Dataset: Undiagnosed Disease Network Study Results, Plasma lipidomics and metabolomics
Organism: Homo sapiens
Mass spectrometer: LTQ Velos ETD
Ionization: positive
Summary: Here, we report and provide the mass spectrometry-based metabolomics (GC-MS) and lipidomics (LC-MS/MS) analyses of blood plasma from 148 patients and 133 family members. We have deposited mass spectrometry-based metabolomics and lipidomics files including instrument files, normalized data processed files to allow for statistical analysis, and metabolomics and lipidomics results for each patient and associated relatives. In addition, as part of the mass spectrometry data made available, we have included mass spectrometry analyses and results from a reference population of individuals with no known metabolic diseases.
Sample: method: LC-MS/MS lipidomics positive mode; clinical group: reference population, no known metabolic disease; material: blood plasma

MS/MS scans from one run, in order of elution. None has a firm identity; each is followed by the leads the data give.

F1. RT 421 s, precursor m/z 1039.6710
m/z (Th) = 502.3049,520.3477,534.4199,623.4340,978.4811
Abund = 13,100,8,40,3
Tentative composition C52H101N2O14P2+. A better scan would help confirm this. Some main peaks are unassigned, so the spectrum may be mixed.

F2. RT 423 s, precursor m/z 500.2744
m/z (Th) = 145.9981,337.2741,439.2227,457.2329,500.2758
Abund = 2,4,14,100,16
A weak lead: LPE 18:2, C23H44NO7P, [M+Na]+.
Annotated peaks: m/z 500.2758 precursor; m/z 457.2329 C21H39NaO7P+ loss of C2H5N; m/z 439.2227 C21H37NaO6P+ loss of C2H7NO; m/z 337.2741 C21H37O3+ loss of C2H7NNaO4P

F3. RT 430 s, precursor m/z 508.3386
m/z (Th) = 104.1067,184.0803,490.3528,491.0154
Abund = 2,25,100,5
Tentative composition C25H51NO7P+. A better scan would help confirm this. Some main peaks are unassigned, so the spectrum may be mixed.

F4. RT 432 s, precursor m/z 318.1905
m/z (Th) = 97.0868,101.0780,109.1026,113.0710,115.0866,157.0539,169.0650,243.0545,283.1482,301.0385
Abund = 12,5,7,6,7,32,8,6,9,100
Composition C15H28NO6+; not identified further. A better scan would help confirm this. Some main peaks are unassigned, so the spectrum may be mixed.

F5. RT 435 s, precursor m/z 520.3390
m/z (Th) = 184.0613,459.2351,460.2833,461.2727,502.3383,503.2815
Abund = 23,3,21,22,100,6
Tentative composition C26H51NO7P+. A better scan would help confirm this. Some main peaks are unassigned, so the spectrum may be mixed.

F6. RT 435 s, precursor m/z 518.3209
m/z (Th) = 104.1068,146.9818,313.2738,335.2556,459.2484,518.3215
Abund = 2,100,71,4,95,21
A weak lead: LPC 16:0, C24H50NO7P, [M+Na]+.
Annotated peaks: m/z 518.3215 precursor; m/z 459.2484 C21H41NaO7P+ loss of C3H9N; m/z 313.2738 C19H37O3+; m/z 146.9818 C2H5NaO4P+

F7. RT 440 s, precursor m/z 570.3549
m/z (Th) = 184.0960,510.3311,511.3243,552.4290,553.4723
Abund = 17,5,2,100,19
Composition C30H53NO7P+; not identified further. A better scan would help confirm this. Some main peaks are unassigned, so the spectrum may be mixed.

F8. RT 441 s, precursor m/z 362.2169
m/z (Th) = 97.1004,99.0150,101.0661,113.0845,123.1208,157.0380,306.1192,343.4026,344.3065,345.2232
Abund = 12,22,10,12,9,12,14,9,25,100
Composition C17H32NO7+; not identified further. A better scan would help confirm this.

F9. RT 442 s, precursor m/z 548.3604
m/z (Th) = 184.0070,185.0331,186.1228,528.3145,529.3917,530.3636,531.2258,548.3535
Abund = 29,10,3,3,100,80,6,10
Tentative composition C28H53NO7P+. What was isolated is the M+2 isotope of that ion.

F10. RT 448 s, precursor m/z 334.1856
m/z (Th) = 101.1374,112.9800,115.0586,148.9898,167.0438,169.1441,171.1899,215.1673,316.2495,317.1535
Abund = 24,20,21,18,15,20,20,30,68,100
Composition C15H28NO7+; not identified further. A better scan would help confirm this.

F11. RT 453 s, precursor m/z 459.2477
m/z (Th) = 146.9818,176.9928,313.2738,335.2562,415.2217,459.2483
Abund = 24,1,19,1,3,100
Tentatively C=COP(=O)(O)OCC(O)COC(=O)CCCCCCCCCCCCCCC or a related isomer (C21H41O7P, [M+Na]+). Likely class: Glycerophospholipids.
Annotated peaks: m/z 459.2483 precursor; m/z 415.2217 C19H37NaO6P+ loss of C2H4O; m/z 313.2738 C19H37O3+ loss of C2H4NaO4P; m/z 146.9818 C2H5NaO4P+
Chance of each structure for C21H41O7P [M+Na]+: C=COP(=O)(O)OCC(O)COC(=O)CCCCCCCCCCCCCCC 0.25; CCCCCCCCCCCCCCCC(=O)OCC(O)COP1(=O)OCCO1 (in silico) 0.10; something else 0.65

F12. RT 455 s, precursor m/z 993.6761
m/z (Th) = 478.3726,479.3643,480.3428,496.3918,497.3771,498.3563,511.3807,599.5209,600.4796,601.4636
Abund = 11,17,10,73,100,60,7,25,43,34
Tentative composition C48H101N2O14P2+. What was isolated is the M+2 isotope of that ion.

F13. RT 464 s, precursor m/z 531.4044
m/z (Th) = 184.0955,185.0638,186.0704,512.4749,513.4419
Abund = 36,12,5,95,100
Tentative composition C33H55O5+. A better scan would help confirm this. Some main peaks are unassigned, so the spectrum may be mixed.

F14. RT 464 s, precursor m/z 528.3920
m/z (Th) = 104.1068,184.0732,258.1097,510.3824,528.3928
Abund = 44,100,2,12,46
Neutral losses: H2O to 510.3824. By mass alone: 104.1068 C5H14NO+. Ranked ion formulas (unconfirmed): C28H55N3O4P+ (94% of fragment height). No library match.

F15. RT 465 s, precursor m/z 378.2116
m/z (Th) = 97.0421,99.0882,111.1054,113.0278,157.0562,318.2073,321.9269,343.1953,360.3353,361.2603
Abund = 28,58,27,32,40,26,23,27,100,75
No formula scored well. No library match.

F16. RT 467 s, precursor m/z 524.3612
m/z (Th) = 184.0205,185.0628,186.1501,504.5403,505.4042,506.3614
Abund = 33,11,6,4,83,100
Composition C26H53NO7P+; not identified further. What was isolated is the M+2 isotope of that ion.

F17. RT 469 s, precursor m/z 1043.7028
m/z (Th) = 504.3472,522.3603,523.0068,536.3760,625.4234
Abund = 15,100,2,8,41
Tentative composition C52H105N2O14P2+. A better scan would help confirm this. Some main peaks are unassigned, so the spectrum may be mixed.

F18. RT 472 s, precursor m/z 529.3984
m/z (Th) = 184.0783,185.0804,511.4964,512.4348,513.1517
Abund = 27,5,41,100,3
Tentative composition C32H53N2O4+. Some main peaks are unassigned, so the spectrum may be mixed.

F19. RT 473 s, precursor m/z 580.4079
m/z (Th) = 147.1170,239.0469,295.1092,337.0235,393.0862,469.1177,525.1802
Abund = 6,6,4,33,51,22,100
Tentative composition C28H59N3O7P+. A better scan would help confirm this. Some main peaks are unassigned, so the spectrum may be mixed.

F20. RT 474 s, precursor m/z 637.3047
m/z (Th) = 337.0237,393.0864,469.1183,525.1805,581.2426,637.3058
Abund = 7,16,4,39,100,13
Tentative composition C33H51O8P2+. This ion alone may not settle the call.
Annotated peaks: m/z 637.3058 precursor; m/z 581.2426 C29H43O8P2+ loss of C4H8; m/z 525.1805 C25H35O8P2+ loss of C8H16; m/z 469.1183 C21H27O8P2+ loss of C12H24; m/z 393.0864 C15H23O8P2+; m/z 337.0237 C11H15O8P2+

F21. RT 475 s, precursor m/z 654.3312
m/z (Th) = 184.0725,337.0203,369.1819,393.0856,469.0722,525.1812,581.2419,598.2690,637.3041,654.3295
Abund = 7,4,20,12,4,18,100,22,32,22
Tentative composition C33H54NO8P2+.
Annotated peaks: m/z 654.3295 precursor; m/z 637.3041 C33H51O8P2+ loss of NH3; m/z 598.2690 C29H46NO8P2+ loss of C4H8; m/z 581.2419 C29H43O8P2+ loss of C4H11N; m/z 525.1812 C25H35O8P2+ loss of C8H19N; m/z 393.0856 C15H23O8P2+; m/z 369.1819 C19H30O5P+; m/z 184.0725 C5H15NO4P+

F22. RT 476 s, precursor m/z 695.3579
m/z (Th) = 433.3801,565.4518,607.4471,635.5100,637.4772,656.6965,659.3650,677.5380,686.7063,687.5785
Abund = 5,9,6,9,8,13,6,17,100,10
Tentative composition C35H57N2O8P2+. This ion alone may not settle the call. Some main peaks are unassigned, so the spectrum may be mixed.

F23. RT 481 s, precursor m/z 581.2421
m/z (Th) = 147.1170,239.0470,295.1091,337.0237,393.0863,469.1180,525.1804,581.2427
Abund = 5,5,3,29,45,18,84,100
Neutral losses: C4H8 to 525.1804. By mass alone: 147.1170 C11H15+. No formula scored well. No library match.

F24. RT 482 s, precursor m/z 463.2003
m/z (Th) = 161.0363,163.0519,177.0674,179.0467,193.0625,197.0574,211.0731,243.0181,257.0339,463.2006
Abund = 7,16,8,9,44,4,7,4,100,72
Ranked ion formulas (unconfirmed): C21H37O7P2+ (100% of fragment height). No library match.

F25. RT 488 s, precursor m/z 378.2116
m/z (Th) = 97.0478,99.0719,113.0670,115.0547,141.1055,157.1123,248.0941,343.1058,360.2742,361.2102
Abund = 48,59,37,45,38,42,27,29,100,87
By mass alone: 115.0547 C9H7+. No formula scored well. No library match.

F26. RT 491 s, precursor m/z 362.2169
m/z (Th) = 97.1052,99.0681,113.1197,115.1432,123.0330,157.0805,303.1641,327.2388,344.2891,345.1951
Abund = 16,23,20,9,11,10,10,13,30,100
Composition C17H32NO7+; not identified further. A better scan would help confirm this.

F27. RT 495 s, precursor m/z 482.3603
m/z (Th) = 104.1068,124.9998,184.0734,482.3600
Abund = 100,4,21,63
Likely the lipid LPC O-16:0 (C24H52NO6P, [M+H]+).
Annotated peaks: m/z 482.3600 precursor; m/z 184.0734 C5H15NO4P+; m/z 124.9998 C2H6O4P+; m/z 104.1068 C5H14NO+

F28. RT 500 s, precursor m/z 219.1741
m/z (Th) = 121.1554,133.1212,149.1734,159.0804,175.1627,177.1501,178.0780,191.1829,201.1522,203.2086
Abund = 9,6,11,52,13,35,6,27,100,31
Tentative composition C15H23O+. A better scan would help confirm this.

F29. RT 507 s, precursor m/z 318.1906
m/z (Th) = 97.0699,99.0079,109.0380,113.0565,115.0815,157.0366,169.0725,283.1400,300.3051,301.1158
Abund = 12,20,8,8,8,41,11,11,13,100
Composition C15H28NO6+; not identified further. A better scan would help confirm this. Some main peaks are unassigned, so the spectrum may be mixed.

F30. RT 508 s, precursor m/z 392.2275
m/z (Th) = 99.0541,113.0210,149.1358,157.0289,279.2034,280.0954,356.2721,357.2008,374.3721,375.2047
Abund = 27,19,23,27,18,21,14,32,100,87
Tentative composition C18H34NO8+. A better scan would help confirm this.

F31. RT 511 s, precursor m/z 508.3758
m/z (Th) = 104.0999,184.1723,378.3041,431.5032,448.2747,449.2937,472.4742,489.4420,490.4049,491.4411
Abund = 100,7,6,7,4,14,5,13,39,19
Tentative composition C26H55NO6P+.

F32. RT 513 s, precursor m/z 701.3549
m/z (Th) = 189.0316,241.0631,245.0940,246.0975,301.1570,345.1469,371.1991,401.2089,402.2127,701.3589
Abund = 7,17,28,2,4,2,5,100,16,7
Tentative composition C35H59O10P2+.
Annotated peaks: m/z 701.3589 precursor; m/z 401.2089 C20H34O6P+; m/z 301.1570 C15H26O4P+; m/z 245.0940 C11H18O4P+; m/z 241.0631 C11H14O4P+; m/z 189.0316 C7H10O4P+

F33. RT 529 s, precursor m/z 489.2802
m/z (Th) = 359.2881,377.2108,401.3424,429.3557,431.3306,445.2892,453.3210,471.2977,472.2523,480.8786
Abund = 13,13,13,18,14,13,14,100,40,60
Tentative composition C26H42NaO7+. A better scan would help confirm this.

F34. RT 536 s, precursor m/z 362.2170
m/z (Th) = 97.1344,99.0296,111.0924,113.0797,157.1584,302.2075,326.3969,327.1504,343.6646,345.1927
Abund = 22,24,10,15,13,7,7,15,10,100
Composition C17H32NO7+; not identified further. A better scan would help confirm this.
